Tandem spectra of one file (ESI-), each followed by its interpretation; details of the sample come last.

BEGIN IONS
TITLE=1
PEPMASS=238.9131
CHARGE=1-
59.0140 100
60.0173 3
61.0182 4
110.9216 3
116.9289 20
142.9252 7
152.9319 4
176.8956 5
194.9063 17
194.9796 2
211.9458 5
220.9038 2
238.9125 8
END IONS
Reads as inorganic or metal-containing ion. (p = 0.80) The spectrum may be mixed. Elutes at 40 s. Collision energy 40.

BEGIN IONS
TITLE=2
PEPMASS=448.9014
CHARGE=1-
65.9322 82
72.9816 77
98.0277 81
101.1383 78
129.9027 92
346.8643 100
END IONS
Reads as inorganic or metal-containing ion. (p = 0.65). Elutes at 58 s. Collision energy 40.

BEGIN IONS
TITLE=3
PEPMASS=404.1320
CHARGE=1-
76.1039 17
101.1316 20
102.0564 21 C4H8NO2-
128.0354 100 C5H6NO3-
129.9650 16
146.0464 21 C5H8NO4-
197.9874 17
302.2838 34
404.1301 42 C15H22N3O10- precursor
END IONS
Likely formula C15H23N3O10 ([M-H]-, ion C15H22N3O10-). Class: Carboxylic acids and derivatives. A better scan would help confirm this. (p = 0.92). Elutes at 64 s. Collision energy 40.
Candidates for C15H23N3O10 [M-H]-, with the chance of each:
H-Glu-Glu-Glu-OH, NC(CCC(=O)O)C(=O)NC(CCC(=O)O)C(=O)NC(CCC(=O)O)C(=O)O 23%
H-gamma-Glu-gamma-Glu-Glu-OH, NC(CCC(=O)NC(CCC(=O)NC(CCC(=O)O)C(=O)O)C(=O)O)C(=O)O 16%
NC(CCC(=O)NC(CCC(=O)O)C(=O)NC(CCC(=O)O)C(=O)O)C(=O)O 8%
NC(CCC(=O)O)C(=O)NC(CCC(=O)NC(CCC(=O)O)C(=O)O)C(=O)O 3%
NC(CCC(=O)O)C(=O)OC(=O)CCC(N)C(=O)OC(=O)C(N)CCC(=O)O 3%
other 47%

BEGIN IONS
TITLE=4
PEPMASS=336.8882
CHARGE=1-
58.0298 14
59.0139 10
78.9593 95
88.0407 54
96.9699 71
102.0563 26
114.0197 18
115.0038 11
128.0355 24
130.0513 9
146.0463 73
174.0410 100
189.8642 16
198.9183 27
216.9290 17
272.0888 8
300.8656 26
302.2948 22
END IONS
Unknown. The spectrum may be mixed. Elutes at 72 s. Collision energy 40.

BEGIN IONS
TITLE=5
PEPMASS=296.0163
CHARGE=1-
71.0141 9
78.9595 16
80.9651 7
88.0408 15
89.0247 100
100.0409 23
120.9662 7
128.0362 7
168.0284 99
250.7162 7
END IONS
Not annotated. Elutes at 77 s. Collision energy 40.

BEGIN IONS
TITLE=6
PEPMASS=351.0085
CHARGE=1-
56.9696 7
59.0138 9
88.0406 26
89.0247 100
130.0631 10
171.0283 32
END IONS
Not annotated. Elutes at 78 s. Collision energy 40.

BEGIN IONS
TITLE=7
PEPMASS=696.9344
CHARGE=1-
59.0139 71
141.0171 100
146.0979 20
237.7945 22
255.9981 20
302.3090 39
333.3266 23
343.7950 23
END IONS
No annotation. Elutes at 87 s. Collision energy 40.

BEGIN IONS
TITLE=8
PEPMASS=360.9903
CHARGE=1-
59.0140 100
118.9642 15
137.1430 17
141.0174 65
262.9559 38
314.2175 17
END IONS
Likely salt cluster ion: C6H13O11PNa3-. (p = 0.93). Elutes at 90 s. Collision energy 40.

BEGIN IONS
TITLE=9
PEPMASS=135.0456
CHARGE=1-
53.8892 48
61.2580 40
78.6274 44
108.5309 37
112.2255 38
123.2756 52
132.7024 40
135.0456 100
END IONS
Tentative composition C8H7O2-. A better scan would help confirm this. Some main peaks are unassigned, so the spectrum may be mixed. Elutes at 94 s. Collision energy 40.

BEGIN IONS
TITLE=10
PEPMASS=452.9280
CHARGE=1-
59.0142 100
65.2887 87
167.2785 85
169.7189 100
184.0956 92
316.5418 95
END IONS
Tentative composition C20H9Cl4O4-. A better scan would help confirm this. Some main peaks are unassigned, so the spectrum may be mixed. Elutes at 97 s. Collision energy 40.

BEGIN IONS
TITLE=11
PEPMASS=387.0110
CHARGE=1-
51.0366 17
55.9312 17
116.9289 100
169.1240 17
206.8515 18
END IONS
Reads as inorganic or metal-containing ion. (p = 0.65). Elutes at 121 s. Collision energy 40.

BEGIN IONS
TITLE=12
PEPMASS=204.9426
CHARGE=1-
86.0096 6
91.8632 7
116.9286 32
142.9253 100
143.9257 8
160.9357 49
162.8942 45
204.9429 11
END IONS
Reads as inorganic or metal-containing ion. (p = 0.80). Elutes at 137 s. Collision energy 40.

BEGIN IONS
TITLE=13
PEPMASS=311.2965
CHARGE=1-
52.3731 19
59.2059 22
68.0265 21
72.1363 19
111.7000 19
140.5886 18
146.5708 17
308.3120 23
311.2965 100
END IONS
Tentative composition C20H39O2-. A better scan would help confirm this. Some main peaks are unassigned, so the spectrum may be mixed. Elutes at 171 s. Collision energy 40.

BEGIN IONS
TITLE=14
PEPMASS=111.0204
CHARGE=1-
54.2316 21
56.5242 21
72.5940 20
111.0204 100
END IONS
The ion is C4H3N2O2-. A better scan would help confirm this. Elutes at 180 s. Collision energy 40.

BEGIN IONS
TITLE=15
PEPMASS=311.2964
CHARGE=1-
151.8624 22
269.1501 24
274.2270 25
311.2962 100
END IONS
The ion is C20H39O2-. Elutes at 181 s. Collision energy 40.

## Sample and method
Mass spectrometer: Thermo Q Exactive HF hybrid Orbitrap
Sample: run type: pooled QC; material: Brain cortex; chromatography: Reversed phase; Thermo Hypersil GOLD aQ (100 x 2.1mm,1.9um)
Study: Metabolic analysis of Anterior Cingulate Cortex in two Autism Spectrum Disorder mouse models
Repository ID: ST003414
